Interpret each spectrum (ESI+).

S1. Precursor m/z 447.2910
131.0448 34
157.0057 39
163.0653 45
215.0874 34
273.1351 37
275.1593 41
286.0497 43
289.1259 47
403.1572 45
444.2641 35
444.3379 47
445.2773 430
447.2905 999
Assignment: Best ion formula, uncertain: C21H44NaO8+. This ion alone may not settle the call. Eluted at 259 s.

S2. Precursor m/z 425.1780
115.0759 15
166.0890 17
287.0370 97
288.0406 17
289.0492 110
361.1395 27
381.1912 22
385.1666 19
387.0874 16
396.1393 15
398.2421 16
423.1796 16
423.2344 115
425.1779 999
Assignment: Best ion formula, uncertain: C19H30NaO9+. Eluted at 247 s.

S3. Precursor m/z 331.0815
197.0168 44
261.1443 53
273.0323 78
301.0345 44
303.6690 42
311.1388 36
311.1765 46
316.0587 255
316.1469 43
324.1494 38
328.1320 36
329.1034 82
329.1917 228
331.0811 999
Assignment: Best ion formula, uncertain: C17H15O7+. Eluted at 250 s.

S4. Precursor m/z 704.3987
175.1050 67
205.0972 138 "C11H13N2O2+"
221.1269 141 "C12H17N2O2+"
249.1252 122 "C18H17O+"
306.1454 127
318.1827 120
407.1885 93
419.2268 79
591.3181 98 "C33H43N4O6+"
668.3792 98 "C34H50N7O7+ loss of 2 H2O"
676.4048 109 "C33H54N7O8+ loss of CO"
686.3918 348
687.3918 157
704.3991 999 "precursor"
Assignment: Best ion formula, uncertain: C34H54N7O9+. (p = 0.89). Eluted at 269 s.

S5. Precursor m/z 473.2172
161.0580 156 "C10H9O2+"
243.0986 51 "C15H15O3+"
275.1694 56
302.2506 53
367.1887 76 "C23H27O4+"
369.2036 80 "C23H29O4+"
395.1626 74
411.2173 63 "C25H31O5+ loss of CH2O3"
413.1970 201 "C24H29O6+ loss of C2H4O2"
427.2116 62 "C25H31O6+ loss of CH2O2"
437.2006 74
455.2057 164 "C26H31O7+ loss of H2O"
456.2103 69
473.2165 999
Assignment: Best ion formula, uncertain: C26H33O8+. (p = 0.61). Eluted at 280 s.
Candidates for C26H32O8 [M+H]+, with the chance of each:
  CC1(C)OC2CC(=O)OCC23C1CC(O)C1(C)C3CCC2(C)C(c3ccoc3)OC(=O)C3OC321 0.14
  Isoobacunoic acid, CC1(C)OC(CC(=O)O)C2(C)C1CC(=O)C1(C)C2CCC2(C)C(c3ccoc3)OC(=O)C3OC321 0.04
  other 0.82

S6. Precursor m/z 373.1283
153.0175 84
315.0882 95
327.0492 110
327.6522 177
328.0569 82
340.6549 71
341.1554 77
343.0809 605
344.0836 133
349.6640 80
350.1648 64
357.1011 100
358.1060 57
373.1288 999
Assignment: Ion C20H21O7+, likely [M+H]+ of C20H20O7; structure open. Eluted at 266 s.

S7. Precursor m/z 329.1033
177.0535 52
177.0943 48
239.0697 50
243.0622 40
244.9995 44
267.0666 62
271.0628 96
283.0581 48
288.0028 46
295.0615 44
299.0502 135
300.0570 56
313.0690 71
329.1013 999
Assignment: Best ion formula, uncertain: C18H17O6+. Eluted at 242 s.

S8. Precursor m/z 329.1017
256.8332 25
270.1592 18
271.0579 67 "C15H11O5+ loss of C3H6O"
283.0590 31 "C16H11O5+ loss of C2H6O"
285.0797 47
295.0659 15
296.0598 36
297.0399 28
299.0544 131 "C16H11O6+ loss of C2H6"
299.7859 16
313.0738 36
314.0781 55
321.1963 20
329.1007 999 "precursor"
Assignment: Ion C18H17O6+, likely [M+H]+ of C18H16O6; structure open. (p = 0.86). Eluted at 244 s.
Candidates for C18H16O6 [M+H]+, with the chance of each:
  2-(4-hydroxyphenyl)-3,5,6-trimethoxychromen-4-one, COc1ccc2oc(-c3ccc(O)cc3)c(OC)c(=O)c2c1OC 0.06
  5-hydroxy-3,7-dimethoxy-2-(3-methoxyphenyl)chromen-4-one, COc1cccc(-c2oc3cc(OC)cc(O)c3c(=O)c2OC)c1 0.04
  2-(2-hydroxyphenyl)-5,6,7-trimethoxychromen-4-one, COc1cc2oc(-c3ccccc3O)cc(=O)c2c(OC)c1OC 0.04
  other 0.86

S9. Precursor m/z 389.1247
177.0561 24
187.0147 22
229.0462 25
316.0500 27
327.0676 23
338.8684 24
341.0620 36 "C18H13O7+ loss of C2H8O"
342.0671 27
344.0596 22
351.1806 27
359.0715 356 "C18H15O8+ loss of C2H6"
360.0770 103
374.0983 121
389.1227 999 "precursor"
Assignment: Ion C20H21O8+, likely [M+H]+ of C20H20O8; structure open. Likely class: Flavonoids. (p = 0.83). Eluted at 262 s.

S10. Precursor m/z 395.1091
81.0704 27 "C6H9+"
99.0781 27
210.0323 30
269.0751 27 "C14H14NaO4+"
310.1576 40
313.6591 31
337.1984 27
350.0312 33
363.0804 51 "C19H16NaO6+ loss of CH4O"
365.0622 246 "C18H14NaO7+ loss of C2H6"
365.1184 50
366.0619 48
380.0769 67
395.1098 999 "precursor"
Assignment: Ion C20H20NaO7+, likely [M+Na]+ of C20H20O7; structure open. Likely class: Flavonoids. (p = 0.83). Eluted at 292 s.

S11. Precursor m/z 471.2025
161.0589 342 "C10H9O2+"
197.0912 75
213.0885 172 "C14H13O2+"
215.1090 83
251.1405 101 "C18H19O+"
339.1997 95
367.1880 253 "C23H27O4+"
407.1876 80 "C25H27O5+ loss of CH2O2 + H2O"
409.2065 77
425.1929 527 "C25H29O6+ loss of CH2O2"
426.1981 86
427.2110 234 "C25H31O6+ loss of CO2"
435.1740 86
471.2012 999 "precursor"
Assignment: Tentatively Limonin, CC1(C)OC2CC(=O)OCC23C1CC(=O)C1(C)C3CCC2(C)C(c3ccoc3)OC(=O)C3OC321 (C26H30O8, [M+H]+). (p = 0.63). Eluted at 292 s.
Candidates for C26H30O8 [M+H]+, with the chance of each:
  Limonin, CC1(C)OC2CC(=O)OCC23C1CC(=O)C1(C)C3CCC2(C)C(c3ccoc3)OC(=O)C3OC321 0.63
  CC1(C)OC2CC(=O)OCC23C1CC(=O)C1(C)C3CCC2(C)C(c3ccco3)OC(=O)C3OC321 0.07
  CC1(C)OC2CC(=O)OCC23C1C(=O)CC1(C)C3CCC2(C)C(c3ccoc3)OC(=O)C3OC321 0.06
  CC1(O)CC2CC(=O)OCC23C1CC(=O)C1(C)C3CCC2(C)C(c3ccoc3)OC(=O)C3OC321 0.04
  other 0.20

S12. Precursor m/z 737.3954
279.1139 45
471.3223 113
474.7662 50
487.3629 50
489.3332 50
491.3669 47
516.0358 61
517.3269 103
633.3763 106
651.3867 332 "C40H51N4O4+ loss of C3H2O3"
652.4019 53
693.4051 473 "C42H53N4O5+ loss of CO2"
694.4054 207
737.3871 999 "precursor"
Assignment: Best ion formula, uncertain: C43H53N4O7+. A better scan would help confirm this. (p = 0.81). Eluted at 284 s.

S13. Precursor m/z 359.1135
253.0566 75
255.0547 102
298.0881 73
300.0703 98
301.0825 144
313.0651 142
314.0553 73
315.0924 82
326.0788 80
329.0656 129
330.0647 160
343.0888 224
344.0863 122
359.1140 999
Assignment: Best ion formula, uncertain: C19H19O7+. Eluted at 251 s.

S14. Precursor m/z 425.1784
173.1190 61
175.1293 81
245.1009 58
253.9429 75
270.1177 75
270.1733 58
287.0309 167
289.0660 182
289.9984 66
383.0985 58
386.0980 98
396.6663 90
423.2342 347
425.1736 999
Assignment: Best ion formula, uncertain: C19H30NaO9+. A better scan would help confirm this. Eluted at 246 s.

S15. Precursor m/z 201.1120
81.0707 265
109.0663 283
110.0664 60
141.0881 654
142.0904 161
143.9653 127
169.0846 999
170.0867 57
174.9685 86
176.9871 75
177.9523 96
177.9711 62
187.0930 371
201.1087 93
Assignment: The ion is C10H17O4+. A better scan would help confirm this. Much of the strong signal is not assigned to this ion. Eluted at 271 s.

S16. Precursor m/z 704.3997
86.0978 69
205.0989 67 "C16H13+"
221.1292 256 "C12H17N2O2+"
238.1184 48 "C11H16N3O3+"
249.1245 75
306.1453 144
318.1803 82 "C17H24N3O3+"
502.2681 60
591.3153 87
668.3718 51 "C34H50N7O7+ loss of 2 H2O"
676.4071 95
686.3900 228 "C34H52N7O8+ loss of H2O"
687.3900 91
704.3998 999 "precursor"
Assignment: Ion C34H54N7O9+, likely [M+H]+ of C34H53N7O9; structure open. Likely class: Carboxylic acids and derivatives. (p = 0.86). Eluted at 268 s.

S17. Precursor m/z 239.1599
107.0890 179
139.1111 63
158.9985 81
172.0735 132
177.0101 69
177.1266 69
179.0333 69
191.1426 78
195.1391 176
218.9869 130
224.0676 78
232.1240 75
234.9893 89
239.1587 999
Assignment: The ion is C12H24NaO3+. This ion alone may not settle the call. Eluted at 259 s.

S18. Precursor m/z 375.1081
186.0668 61
224.0759 76
243.0656 61 "C14H11O4+"
249.1345 83
270.1081 85
271.0591 93 "C15H11O5+"
273.0477 102
286.0840 190
289.0263 71
314.0767 278
342.0712 295
360.0836 375
361.0815 63
375.1065 999 "precursor"
Assignment: Best ion formula, uncertain: C19H19O8+. (p = 0.69). Eluted at 264 s.

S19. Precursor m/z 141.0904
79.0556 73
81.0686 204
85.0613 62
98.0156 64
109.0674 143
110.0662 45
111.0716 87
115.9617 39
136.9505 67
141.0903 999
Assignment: The ion is C8H13O2+. A better scan would help confirm this. Eluted at 274 s.

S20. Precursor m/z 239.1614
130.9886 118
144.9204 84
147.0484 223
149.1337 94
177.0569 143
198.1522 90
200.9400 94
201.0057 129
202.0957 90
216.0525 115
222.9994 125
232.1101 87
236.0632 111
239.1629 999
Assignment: The ion is C12H24NaO3+. This ion alone may not settle the call. Eluted at 261 s.

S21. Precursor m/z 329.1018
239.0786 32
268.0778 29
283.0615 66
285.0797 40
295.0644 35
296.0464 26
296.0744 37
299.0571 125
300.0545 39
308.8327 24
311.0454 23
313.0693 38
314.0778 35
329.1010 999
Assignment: Ion C18H17O6+, likely [M+H]+ of C18H16O6; structure open. Eluted at 243 s.

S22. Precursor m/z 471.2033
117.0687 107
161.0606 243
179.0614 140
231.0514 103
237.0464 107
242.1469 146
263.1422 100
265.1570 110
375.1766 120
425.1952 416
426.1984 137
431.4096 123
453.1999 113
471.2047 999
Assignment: Tentatively Limonin, CC1(C)OC2CC(=O)OCC23C1CC(=O)C1(C)C3CCC2(C)C(c3ccoc3)OC(=O)C3OC321 (C26H30O8, [M+H]+). Eluted at 289 s.

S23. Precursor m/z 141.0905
81.0709 544 "C6H9+ loss of C2H4O2"
83.9536 64
85.0684 55
109.0649 353 "C7H9O+ loss of CH4O"
118.9424 49
141.0915 999 "precursor"
Assignment: Ion C8H13O2+, likely [M+H]+ of C8H12O2; structure open. (p = 0.85). Eluted at 272 s.
Candidates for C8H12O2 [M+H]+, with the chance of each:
  methyl 5-methylcyclopentene-1-carboxylate, COC(=O)C1=CCCC1C 0.14
  methyl spiro[2.3]hexane-6-carboxylate, COC(=O)C1CCC12CC2 0.10
  C=C1CC(C(=O)OC)C1C 0.09
  methyl 2-ethylcyclobutene-1-carboxylate, CCC1=C(C(=O)OC)CC1 0.04
  other 0.63

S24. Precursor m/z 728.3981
242.1093 140 "C5H16N5O6+"
376.1496 153
377.1796 208
405.1703 121
474.2368 214
502.2231 161
503.2412 83
587.3177 191
615.3135 202
685.3471 95 "C34H49N6O9+ loss of C2H5N"
700.3971 130 "C35H54N7O8+ loss of CO"
713.3411 234
714.3436 116
728.3976 999 "precursor"
Assignment: Best ion formula, uncertain: C36H54N7O9+. (p = 0.58). Eluted at 235 s.
Candidates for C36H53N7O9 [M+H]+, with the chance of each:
  CC(C)CC1NC(=O)C(Cc2ccc(O)cc2)NC(=O)CNC(=O)C(CO)NC(=O)C2CCCN2C(=O)C2CCCN2C(=O)C(CC(C)C)NC1=O 0.21
  Citrusin III, CC(C)CC1NC(=O)C2CCCN2C(=O)C(CO)NC(=O)CNC(=O)C(Cc2ccc(O)cc2)NC(=O)C2CCCN2C(=O)C(CC(C)C)NC1=O 0.04
  other 0.75

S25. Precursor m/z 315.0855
136.0168 111
197.0592 36 "C13H9O2+"
223.1302 95
226.0570 35
241.0194 55
254.0221 37
254.0578 272
255.0611 72
271.0558 104
273.0674 37
282.0486 218
285.0448 40
300.0631 124
315.0854 999 "precursor"
Assignment: Ion C17H15O6+, likely [M+H]+ of C17H14O6; structure open. (p = 0.84). Eluted at 286 s.

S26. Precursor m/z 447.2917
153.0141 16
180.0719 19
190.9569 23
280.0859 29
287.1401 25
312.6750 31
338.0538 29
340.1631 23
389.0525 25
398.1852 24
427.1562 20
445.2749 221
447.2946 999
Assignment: Best ion formula, uncertain: C21H44NaO8+. This ion alone may not settle the call. Eluted at 259 s.

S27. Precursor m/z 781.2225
127.0377 118 "C6H7O3+"
215.0328 46 "C12H7O4+"
245.0442 39
308.0743 50
316.0567 226
325.1476 39
331.0809 999 "C17H15O7+"
332.0851 155
332.2019 50
353.2132 39
509.0682 45
604.3260 42
693.9955 49
781.2190 282 "precursor"
Assignment: Best ion formula, uncertain: C35H41O20+. A better scan would help confirm this. (p = 0.80). Eluted at 225 s.

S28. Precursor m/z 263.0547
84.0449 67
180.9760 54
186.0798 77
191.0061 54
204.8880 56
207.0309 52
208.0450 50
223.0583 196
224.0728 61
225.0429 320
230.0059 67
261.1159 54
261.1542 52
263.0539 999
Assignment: Reads as siloxane background ion. A better scan would help confirm this. (p = 0.93). Eluted at 287 s.

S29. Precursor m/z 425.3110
99.0803 110 "C6H11O+"
101.0965 62 "C6H13O+"
117.0910 673 "C6H13O2+"
167.1802 62 "C12H23+"
175.1305 528 "C9H19O3+"
213.0512 73
217.9953 69
231.1535 60
233.1761 286 "C12H25O4+"
253.1949 64
316.8345 71
352.0796 73
423.2462 180
425.3104 999 "precursor"
Assignment: Likely PPG (7), CC(O)COC(C)COC(C)COC(C)COC(C)COC(C)COC(C)CO (C21H44O8, [M+H]+). Likely class: Organooxygen compounds. (p = 0.83). Eluted at 256 s.
Candidates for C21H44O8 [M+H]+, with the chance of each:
  PPG (7), CC(O)COC(C)COC(C)COC(C)COC(C)COC(C)COC(C)CO 0.83
  other 0.17

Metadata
Sample origin: Citrus sinensis
Mass spectrometer: maXis 4G
Study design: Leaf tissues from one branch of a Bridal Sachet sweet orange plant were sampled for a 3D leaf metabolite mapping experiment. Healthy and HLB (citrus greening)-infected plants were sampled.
This injection: material: leaf; extract: ethanol (100%)
Title: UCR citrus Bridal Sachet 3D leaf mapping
